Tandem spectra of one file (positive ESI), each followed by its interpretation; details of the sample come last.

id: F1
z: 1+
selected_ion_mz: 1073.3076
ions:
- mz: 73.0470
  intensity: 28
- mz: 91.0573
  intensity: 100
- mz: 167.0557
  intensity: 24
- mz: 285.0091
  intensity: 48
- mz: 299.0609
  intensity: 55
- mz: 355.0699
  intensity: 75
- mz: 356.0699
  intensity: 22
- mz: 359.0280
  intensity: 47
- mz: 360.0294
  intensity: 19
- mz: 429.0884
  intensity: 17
Reads as siloxane background ion. Confidence 0.95. It comes off at 4.4 min.

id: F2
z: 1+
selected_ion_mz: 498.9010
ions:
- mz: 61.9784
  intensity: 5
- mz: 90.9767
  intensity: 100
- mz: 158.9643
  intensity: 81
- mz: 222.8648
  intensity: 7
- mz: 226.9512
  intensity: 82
Likely salt cluster ion: C7H3O10F6Na6+. Confidence 0.96. It comes off at 4.1 min.

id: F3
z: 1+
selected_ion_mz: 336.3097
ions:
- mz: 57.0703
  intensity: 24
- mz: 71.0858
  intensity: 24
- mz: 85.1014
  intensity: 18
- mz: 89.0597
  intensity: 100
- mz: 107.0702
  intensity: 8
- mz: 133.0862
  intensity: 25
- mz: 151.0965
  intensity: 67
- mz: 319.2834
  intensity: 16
Likely Triethylene Glycol Monododecyl Ether, CCCCCCCCCCCCOCCOCCOCCO or a close isomer (C18H38O4, [M+NH4]+). Likely class: Organooxygen compounds. Confidence 0.71. It comes off at 2.6 min.
Fragment ions: 57.0703 C4H9+; 71.0858 C5H11+; 85.1014 C6H13+; 107.0702 C4H11O3+; 151.0965 C6H15O4+; 319.2834 C18H39O4+ loss of NH3
Chance of each structure for C18H38O4 [M+NH4]+: Triethylene Glycol Monododecyl Ether, CCCCCCCCCCCCOCCOCCOCCO: 0.71; 2-[2-[2-(10-methylundecoxy)ethoxy]ethoxy]ethanol, CC(C)CCCCCCCCCOCCOCCOCCO: 0.06; 2-[2-[2-(3-methylundecoxy)ethoxy]ethoxy]ethanol, CCCCCCCCC(C)CCOCCOCCOCCO: 0.05; 2-[2-[2-(9-methylundecoxy)ethoxy]ethoxy]ethanol, CCC(C)CCCCCCCCOCCOCCOCCO: 0.04; 2-[2-[2-(5-methylundecoxy)ethoxy]ethoxy]ethanol, CCCCCCC(C)CCCCOCCOCCOCCO: 0.03; none of these: 0.11

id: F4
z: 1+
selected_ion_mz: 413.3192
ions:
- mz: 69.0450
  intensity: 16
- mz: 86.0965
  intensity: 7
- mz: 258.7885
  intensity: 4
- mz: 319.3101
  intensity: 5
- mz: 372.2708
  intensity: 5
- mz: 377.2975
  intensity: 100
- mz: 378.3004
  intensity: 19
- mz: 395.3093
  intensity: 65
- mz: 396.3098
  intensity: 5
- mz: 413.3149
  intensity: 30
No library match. Candidate ion formulas, none certain: C23H45N2O2S+ (65% of fragment height). Neutral losses: H2O to 395.3093, 2 H2O to 377.2975. It comes off at 10.2 min.

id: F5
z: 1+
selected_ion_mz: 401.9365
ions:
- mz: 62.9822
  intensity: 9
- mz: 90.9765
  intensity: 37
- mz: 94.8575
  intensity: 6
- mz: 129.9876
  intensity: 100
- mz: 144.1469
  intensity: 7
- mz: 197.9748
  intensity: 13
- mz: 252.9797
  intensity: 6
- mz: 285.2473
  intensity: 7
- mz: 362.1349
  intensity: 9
Reads as inorganic or metal-containing ion. Confidence 0.80. It comes off at 4.3 min.

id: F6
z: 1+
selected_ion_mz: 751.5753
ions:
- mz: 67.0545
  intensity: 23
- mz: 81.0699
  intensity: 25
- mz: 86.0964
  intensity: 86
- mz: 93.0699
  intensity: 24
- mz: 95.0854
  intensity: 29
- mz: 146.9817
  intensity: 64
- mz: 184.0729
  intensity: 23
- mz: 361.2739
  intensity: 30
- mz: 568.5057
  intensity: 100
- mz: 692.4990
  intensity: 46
C41H81N2NaO6P+; most likely C41H81N2O6P as [M+Na]+. No structure assigned. Confidence 0.93. It comes off at 5.9 min.
Fragment ions: 67.0545 C5H7+; 81.0699 C6H9+; 86.0964 C5H12N+; 93.0699 C7H9+; 95.0854 C7H11+; 146.9817 C2H5NaO4P+; 692.4990 C38H72NNaO6P+ loss of C3H9N

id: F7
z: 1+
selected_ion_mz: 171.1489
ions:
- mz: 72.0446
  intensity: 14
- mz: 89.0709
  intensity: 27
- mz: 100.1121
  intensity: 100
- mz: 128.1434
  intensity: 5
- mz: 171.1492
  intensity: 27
C9H19N2O+; most likely C9H18N2O as [M+H]+. No structure assigned. Confidence 0.89. It comes off at 10.5 min.
Fragment ions: 72.0446 C3H6NO+ loss of C6H13N; 89.0709 C3H9N2O+ loss of C6H10; 100.1121 C6H14N+ loss of C3H5NO; 128.1434 C8H18N+ loss of HNCO; 171.1492 precursor

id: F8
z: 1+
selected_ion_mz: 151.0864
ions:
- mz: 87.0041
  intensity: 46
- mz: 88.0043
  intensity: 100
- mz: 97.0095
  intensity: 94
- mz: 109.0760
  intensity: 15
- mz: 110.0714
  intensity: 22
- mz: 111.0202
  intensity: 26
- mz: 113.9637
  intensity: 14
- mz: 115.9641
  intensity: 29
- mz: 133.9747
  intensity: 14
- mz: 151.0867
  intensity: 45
Best ion formula, uncertain: C8H11N2O+. It comes off at 10.6 min.

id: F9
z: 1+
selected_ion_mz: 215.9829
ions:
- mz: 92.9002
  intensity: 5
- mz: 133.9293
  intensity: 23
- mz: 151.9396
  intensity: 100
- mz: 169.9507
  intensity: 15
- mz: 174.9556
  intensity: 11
Reads as inorganic or metal-containing ion. Confidence 0.80. It comes off at 6.0 min.

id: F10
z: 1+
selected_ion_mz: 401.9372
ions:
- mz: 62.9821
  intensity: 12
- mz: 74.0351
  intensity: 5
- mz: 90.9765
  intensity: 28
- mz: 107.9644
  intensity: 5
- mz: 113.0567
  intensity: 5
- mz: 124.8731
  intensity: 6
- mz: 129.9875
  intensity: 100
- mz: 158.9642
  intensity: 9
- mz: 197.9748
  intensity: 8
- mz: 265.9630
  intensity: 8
Reads as inorganic or metal-containing ion. Confidence 0.80. It comes off at 3.4 min.

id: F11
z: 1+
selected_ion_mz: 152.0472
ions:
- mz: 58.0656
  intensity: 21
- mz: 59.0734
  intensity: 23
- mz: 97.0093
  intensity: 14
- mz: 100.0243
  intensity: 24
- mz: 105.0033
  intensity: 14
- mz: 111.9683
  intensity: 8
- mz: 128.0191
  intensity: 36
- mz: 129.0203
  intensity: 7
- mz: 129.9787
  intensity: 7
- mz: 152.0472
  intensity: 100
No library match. No confident formula. It comes off at 9.8 min.

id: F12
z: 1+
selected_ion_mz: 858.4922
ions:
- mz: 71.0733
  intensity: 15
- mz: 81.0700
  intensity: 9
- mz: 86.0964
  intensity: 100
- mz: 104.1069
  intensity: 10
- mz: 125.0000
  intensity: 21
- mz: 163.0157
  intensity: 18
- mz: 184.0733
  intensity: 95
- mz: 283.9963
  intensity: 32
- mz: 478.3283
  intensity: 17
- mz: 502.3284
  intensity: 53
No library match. No confident formula. It comes off at 10.4 min.

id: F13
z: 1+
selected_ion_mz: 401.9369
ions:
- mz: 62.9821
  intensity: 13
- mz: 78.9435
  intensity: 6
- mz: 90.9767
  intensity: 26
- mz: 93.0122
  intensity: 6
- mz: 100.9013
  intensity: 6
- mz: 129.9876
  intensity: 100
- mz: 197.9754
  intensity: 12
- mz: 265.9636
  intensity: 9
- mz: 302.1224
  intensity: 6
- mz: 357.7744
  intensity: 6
Reads as inorganic or metal-containing ion. Confidence 0.80. It comes off at 5.1 min.

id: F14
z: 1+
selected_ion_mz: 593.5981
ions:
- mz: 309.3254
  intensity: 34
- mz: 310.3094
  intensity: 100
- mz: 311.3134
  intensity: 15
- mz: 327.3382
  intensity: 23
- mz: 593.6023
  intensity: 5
[M+H]+ of C38H76N2O2; a weak lead is CCCCCCCCCCCCCCCCCC(=O)NCCNC(=O)CCCCCCCCCCCCCCCCC or something close to it. Confidence 0.52. It comes off at 4.8 min.
Fragment ions: 309.3254 C20H41N2+; 310.3094 C20H40NO+; 327.3382 C20H43N2O+; 593.6023 precursor
Chance of each structure for C38H76N2O2 [M+H]+: CCCCCCCCCCCCCCCCCC(=O)NCCNC(=O)CCCCCCCCCCCCCCCCC: 0.44; none of these: 0.56

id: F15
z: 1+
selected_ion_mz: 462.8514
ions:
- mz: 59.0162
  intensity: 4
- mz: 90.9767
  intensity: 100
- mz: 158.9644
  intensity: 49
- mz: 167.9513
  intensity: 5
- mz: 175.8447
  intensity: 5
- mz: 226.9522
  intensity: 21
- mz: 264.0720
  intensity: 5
Likely salt cluster ion: C4H8O10Cl2Na6K+. Confidence 0.87. It comes off at 3.1 min.

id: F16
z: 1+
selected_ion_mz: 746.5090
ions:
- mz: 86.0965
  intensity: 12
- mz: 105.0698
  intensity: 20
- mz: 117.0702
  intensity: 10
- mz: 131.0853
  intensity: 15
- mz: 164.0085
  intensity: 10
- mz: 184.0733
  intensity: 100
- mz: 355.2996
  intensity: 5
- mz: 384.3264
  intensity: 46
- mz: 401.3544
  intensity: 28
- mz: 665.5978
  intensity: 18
Best ion formula, uncertain: C43H73NO7P+. Confidence 0.71. It comes off at 2.9 min.
Fragment ions: 86.0965 C5H12N+; 105.0698 C8H9+; 117.0702 C9H9+; 131.0853 C10H11+; 184.0733 C5H15NO4P+; 355.2996 C25H39O+; 384.3264 C26H42NO+

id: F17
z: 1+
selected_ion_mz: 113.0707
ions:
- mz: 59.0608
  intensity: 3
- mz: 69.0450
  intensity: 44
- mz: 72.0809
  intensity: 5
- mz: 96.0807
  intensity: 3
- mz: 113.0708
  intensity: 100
C5H9N2O+; most likely C5H8N2O as [M+H]+. No structure assigned. Confidence 0.83. It comes off at 4.7 min.
Fragment ions: 59.0608 C2H7N2+ loss of C3H2O; 69.0450 C3H5N2+ loss of C2H4O; 113.0708 precursor
Chance of each structure for C5H8N2O [M+H]+: OCCn1ccnc1: 0.14; none of these: 0.86

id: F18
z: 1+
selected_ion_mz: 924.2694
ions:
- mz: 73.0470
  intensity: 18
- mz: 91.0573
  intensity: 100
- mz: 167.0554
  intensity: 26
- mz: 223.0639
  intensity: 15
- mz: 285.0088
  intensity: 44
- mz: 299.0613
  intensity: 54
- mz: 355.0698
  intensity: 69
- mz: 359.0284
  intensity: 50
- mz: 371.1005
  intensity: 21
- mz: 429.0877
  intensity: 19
Reads as siloxane background ion. Confidence 0.95. It comes off at 3.6 min.

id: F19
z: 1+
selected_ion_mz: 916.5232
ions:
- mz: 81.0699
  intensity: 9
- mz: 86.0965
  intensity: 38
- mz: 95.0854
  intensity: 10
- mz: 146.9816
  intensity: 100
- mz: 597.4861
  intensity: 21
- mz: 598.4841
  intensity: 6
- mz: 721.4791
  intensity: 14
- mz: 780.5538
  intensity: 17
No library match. No confident formula. It comes off at 5.7 min.

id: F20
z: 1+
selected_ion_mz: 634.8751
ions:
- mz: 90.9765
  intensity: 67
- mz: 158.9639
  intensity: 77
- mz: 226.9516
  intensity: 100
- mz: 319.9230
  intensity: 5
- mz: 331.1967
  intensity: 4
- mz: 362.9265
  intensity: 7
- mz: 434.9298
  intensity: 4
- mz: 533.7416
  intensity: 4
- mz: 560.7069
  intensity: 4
Reads as inorganic or metal-containing ion. Confidence 0.80. It comes off at 5.7 min.

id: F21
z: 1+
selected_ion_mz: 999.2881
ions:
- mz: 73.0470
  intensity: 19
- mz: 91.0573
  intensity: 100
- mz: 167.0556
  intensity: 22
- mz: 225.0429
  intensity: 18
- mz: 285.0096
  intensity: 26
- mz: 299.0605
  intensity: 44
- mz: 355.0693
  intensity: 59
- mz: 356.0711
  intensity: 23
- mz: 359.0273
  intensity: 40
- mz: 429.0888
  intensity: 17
Reads as siloxane background ion. Confidence 0.95. It comes off at 3.9 min.

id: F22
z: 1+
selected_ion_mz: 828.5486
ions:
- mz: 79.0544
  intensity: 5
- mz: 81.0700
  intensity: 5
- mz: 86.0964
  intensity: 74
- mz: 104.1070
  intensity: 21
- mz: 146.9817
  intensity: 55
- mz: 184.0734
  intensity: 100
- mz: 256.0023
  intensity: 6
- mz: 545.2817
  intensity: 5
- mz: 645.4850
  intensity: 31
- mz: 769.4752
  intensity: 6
Best ion formula, uncertain: C46H80NNaO8P+. Confidence 0.85. It comes off at 6.1 min.
Fragment ions: 79.0544 C6H7+; 81.0700 C6H9+; 86.0964 C5H12N+; 104.1070 C5H14NO+; 146.9817 C2H5NaO4P+; 769.4752 C43H71NaO8P+ loss of C3H9N

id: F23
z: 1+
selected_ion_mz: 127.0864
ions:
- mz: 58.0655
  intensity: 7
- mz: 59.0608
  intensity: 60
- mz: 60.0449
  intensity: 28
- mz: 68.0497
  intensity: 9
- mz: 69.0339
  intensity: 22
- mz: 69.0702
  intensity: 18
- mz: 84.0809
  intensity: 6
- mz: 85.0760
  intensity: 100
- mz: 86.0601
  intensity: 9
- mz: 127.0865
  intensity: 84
C6H11N2O+; most likely C6H10N2O as [M+H]+. No structure assigned. Confidence 0.89. It comes off at 5.4 min.
Fragment ions: 58.0655 C3H8N+ loss of C3H3NO; 59.0608 C2H7N2+ loss of C4H4O; 60.0449 C2H6NO+ loss of C4H5N; 68.0497 C4H6N+ loss of C2H5NO; 69.0339 C4H5O+ loss of C2H6N2; 69.0702 C5H9+ loss of CH2N2O; 84.0809 C5H10N+ loss of HNCO; 85.0760 C4H9N2+ loss of C2H2O; 86.0601 C4H8NO+ loss of C2H3N; 127.0865 precursor
Chance of each structure for C6H10N2O [M+H]+: 2,4-dimethyl-4,5-dihydro-1H-pyrimidin-6-one, CC1=NC(C)CC(=O)N1: 0.26; 2-methyl-1,4,5,6-tetrahydro-1,3-diazepin-7-one, CC1=NCCCC(=O)N1: 0.06; none of these: 0.68

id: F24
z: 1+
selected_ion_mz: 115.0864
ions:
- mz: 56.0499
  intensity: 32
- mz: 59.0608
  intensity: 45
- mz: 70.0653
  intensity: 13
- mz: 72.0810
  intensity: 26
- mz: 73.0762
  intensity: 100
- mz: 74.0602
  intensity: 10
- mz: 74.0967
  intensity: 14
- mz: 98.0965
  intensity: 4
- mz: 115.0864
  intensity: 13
C5H11N2O+; most likely C5H10N2O as [M+H]+. No structure assigned. Confidence 0.89. It comes off at 3.4 min.
Fragment ions: 56.0499 C3H6N+ loss of C2H5NO; 59.0608 C2H7N2+ loss of C3H4O; 70.0653 C4H8N+ loss of CH3NO; 72.0810 C4H10N+ loss of HNCO; 73.0762 C3H9N2+ loss of C2H2O; 74.0602 C3H8NO+ loss of C2H3N; 115.0864 precursor
Chance of each structure for C5H10N2O [M+H]+: N-(1-aminopropylidene)acetamide, CCC(N)=NC(C)=O: 0.12; N-ethanimidoyl-N-methylacetamide, CC(=N)N(C)C(C)=O: 0.05; none of these: 0.83

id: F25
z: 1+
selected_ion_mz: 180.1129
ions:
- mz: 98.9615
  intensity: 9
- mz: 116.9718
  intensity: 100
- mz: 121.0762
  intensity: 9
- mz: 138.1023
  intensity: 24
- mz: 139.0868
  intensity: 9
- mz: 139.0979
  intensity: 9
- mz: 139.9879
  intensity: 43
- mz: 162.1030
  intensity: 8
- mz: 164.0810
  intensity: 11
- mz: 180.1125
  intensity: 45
C9H14N3O+; most likely C9H13N3O as [M+H]+. No structure assigned. Some main peaks are unassigned, so the spectrum may be mixed. It comes off at 3.0 min.

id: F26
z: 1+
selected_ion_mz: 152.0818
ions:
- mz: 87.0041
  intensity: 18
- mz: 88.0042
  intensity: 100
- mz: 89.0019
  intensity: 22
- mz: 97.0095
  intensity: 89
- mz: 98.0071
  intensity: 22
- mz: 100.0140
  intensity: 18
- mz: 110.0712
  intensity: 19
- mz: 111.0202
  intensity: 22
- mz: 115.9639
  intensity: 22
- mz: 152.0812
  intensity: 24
Best ion formula, uncertain: C7H10N3O+. Some main peaks are unassigned, so the spectrum may be mixed. It comes off at 2.6 min.

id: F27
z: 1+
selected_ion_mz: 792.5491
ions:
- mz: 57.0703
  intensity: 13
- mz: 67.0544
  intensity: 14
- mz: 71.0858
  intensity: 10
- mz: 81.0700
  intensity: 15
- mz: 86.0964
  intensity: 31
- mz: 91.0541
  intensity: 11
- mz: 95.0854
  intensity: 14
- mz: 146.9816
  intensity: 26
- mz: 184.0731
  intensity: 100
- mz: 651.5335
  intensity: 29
Best ion formula, uncertain: C45H79NO8P+. Likely class: Glycerophospholipids. Confidence 0.85. It comes off at 6.0 min.
Fragment ions: 57.0703 C4H9+; 67.0544 C5H7+; 71.0858 C5H11+; 81.0700 C6H9+; 86.0964 C5H12N+; 91.0541 C7H7+; 95.0854 C7H11+; 184.0731 C5H15NO4P+; 651.5335 C43H71O4+

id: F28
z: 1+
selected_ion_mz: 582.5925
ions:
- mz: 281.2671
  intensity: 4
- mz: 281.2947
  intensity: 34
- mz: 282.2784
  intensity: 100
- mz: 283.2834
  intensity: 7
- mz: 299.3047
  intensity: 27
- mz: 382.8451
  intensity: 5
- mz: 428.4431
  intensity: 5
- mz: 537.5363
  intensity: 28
[M+NH4]+ of C36H72N2O2; a weak lead is N-[2-(hexadecanoylamino)ethyl]octadecanamide, CCCCCCCCCCCCCCCCCC(=O)NCCNC(=O)CCCCCCCCCCCCCCC or something close to it. Confidence 0.64. It comes off at 4.7 min.
Fragment ions: 281.2947 C18H37N2+; 282.2784 C18H36NO+; 299.3047 C18H39N2O+; 537.5363 C34H69N2O2+ loss of C2H7N
Chance of each structure for C36H72N2O2 [M+NH4]+: N-[2-(hexadecanoylamino)ethyl]octadecanamide, CCCCCCCCCCCCCCCCCC(=O)NCCNC(=O)CCCCCCCCCCCCCCC: 0.64; none of these: 0.36

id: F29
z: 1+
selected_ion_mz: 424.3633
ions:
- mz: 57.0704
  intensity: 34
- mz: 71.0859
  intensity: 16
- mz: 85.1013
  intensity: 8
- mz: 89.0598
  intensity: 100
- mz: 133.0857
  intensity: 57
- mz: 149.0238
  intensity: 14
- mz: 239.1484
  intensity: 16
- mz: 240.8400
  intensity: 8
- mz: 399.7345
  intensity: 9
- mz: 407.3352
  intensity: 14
Likely Laureth-5, CCCCCCCCCCCCOCCOCCOCCOCCOCCO or a close isomer (C22H46O6, [M+NH4]+). Confidence 0.90. It comes off at 2.7 min.
Fragment ions: 57.0704 C4H9+; 71.0859 C5H11+; 85.1013 C6H13+; 239.1484 C10H23O6+; 407.3352 C22H47O6+ loss of NH3
Chance of each structure for C22H46O6 [M+NH4]+: Laureth-5, CCCCCCCCCCCCOCCOCCOCCOCCOCCO: 0.47; CCCCCC(C)CCCCCOCCOCCOCCOCCOCCO: 0.07; CCCCCCCCC(C)CCOCCOCCOCCOCCOCCO: 0.06; CCCCCCC(C)CCCCOCCOCCOCCOCCOCCO: 0.03; none of these: 0.37

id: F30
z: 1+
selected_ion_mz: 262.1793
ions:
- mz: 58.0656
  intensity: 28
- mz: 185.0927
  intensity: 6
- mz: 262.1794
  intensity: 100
Composition C16H24NO2+; not identified further. This scan alone may not settle the call. Confidence 0.94. It comes off at 5.6 min.
Fragment ions: 58.0656 C3H8N+; 262.1794 precursor
Chance of each structure for C16H25NO3 [M+H-H2O]+: Axomadol, COc1cccc(C2(O)CC(O)CCC2CN(C)C)c1: 0.30; none of these: 0.70

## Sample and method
MS platform: Q Exactive
Sample metadata: run type: blank; method: Kinetex 1.3 um C18
Title: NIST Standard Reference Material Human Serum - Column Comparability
Keywords: GNPS, NIST, Serum, Chromatography
